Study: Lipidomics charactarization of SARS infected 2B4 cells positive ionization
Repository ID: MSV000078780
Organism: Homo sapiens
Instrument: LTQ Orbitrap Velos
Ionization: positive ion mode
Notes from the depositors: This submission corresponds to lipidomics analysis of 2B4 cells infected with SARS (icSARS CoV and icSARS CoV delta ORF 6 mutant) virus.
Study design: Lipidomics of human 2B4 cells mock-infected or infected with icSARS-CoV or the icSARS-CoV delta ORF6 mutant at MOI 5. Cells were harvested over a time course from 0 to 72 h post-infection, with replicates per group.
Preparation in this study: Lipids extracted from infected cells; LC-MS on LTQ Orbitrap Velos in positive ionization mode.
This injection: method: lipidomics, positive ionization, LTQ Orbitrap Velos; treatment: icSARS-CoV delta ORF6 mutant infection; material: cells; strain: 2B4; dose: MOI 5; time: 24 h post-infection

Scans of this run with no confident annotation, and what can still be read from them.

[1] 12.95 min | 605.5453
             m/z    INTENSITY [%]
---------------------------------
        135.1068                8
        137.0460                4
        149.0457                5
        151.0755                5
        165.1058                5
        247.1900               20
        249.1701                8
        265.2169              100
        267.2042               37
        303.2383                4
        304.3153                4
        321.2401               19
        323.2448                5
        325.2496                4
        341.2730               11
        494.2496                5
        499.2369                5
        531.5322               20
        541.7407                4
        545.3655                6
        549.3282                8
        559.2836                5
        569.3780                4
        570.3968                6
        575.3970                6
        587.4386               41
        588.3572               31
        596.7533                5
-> Ion formula C39H73O4+; adduct and structure open. This scan alone may not settle the call.

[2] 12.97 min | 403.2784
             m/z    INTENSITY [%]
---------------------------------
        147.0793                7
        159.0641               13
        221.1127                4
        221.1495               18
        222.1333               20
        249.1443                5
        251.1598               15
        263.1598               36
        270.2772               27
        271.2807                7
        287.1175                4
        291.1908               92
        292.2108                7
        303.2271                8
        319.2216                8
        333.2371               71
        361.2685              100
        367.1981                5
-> Precursor loses C2H2O to 361.2685. Low-mass fragments fit 159.0641 C7H11O4+.

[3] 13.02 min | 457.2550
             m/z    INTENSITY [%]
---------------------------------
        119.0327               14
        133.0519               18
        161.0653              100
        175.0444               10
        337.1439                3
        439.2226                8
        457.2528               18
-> Best ion formula, uncertain: C27H37O6+. This scan alone may not settle the call. Some main peaks are unassigned, so the spectrum may be mixed.

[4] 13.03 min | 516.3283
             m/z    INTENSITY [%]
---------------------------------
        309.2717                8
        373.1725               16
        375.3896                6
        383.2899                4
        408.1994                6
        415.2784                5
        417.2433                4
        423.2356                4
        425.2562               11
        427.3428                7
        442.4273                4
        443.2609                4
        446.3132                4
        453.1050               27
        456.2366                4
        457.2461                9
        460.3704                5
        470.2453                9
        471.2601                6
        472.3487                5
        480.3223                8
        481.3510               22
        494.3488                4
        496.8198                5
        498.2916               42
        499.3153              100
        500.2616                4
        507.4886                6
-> Best ion formula, uncertain: C30H46NO6+. This scan alone may not settle the call. Some main peaks are unassigned, so the spectrum may be mixed.

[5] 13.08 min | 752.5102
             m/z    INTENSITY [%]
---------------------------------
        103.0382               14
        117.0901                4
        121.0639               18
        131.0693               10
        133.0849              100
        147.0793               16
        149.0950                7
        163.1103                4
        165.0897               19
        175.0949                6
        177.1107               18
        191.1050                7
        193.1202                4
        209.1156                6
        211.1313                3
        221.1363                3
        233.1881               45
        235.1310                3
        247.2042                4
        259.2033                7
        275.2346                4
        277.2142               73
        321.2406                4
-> Peaks explained: 277.2142 C18H29O2+, 233.1881 C16H25O+, 133.0849 C6H13O3+. [M+NH4]+ of C38H70O13; a weak lead is CC(C)(C)CC(C)(C)c1ccc(OCCOCCOCCOCCOCCOCCOCCOCCOCCOCCOCCOCCO)cc1 or something close to it. Estimated probability 0.51.
Possible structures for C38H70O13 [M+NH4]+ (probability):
42% CC(C)(C)CC(C)(C)c1ccc(OCCOCCOCCOCCOCCOCCOCCOCCOCCOCCOCCOCCO)cc1
17% CCCCCCCCc1ccc(OCCOCCOCCOCCOCCOCCOCCOCCOCCOCCOCCOCCO)cc1
41% other

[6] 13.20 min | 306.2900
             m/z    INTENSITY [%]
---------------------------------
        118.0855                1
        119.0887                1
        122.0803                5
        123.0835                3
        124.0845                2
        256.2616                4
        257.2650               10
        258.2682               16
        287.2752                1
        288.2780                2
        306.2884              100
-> Unknown.

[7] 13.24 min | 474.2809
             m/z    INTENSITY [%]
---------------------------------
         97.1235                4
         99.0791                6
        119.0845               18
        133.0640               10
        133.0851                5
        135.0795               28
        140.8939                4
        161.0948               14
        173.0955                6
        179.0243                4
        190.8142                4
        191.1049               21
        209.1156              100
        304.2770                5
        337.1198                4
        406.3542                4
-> Peaks explained: 209.1156 C12H17O3+, 135.0795 C9H11O+. Ion C27H40NO6+, likely [M+NH4]+ of C27H36O6; structure open. Likely class: Benzene and substituted derivatives. Estimated probability 0.86.

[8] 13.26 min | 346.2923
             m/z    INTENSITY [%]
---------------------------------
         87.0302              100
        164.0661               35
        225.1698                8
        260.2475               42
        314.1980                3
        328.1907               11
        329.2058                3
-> Ion formula C19H40NO4+; adduct and structure open. This scan alone may not settle the call. Estimated probability 0.92.
Possible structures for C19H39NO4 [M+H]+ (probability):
12% CCCCCCCCCCCCC[N+](CCO)(CCO)CC(=O)[O-] (in silico)
88% other
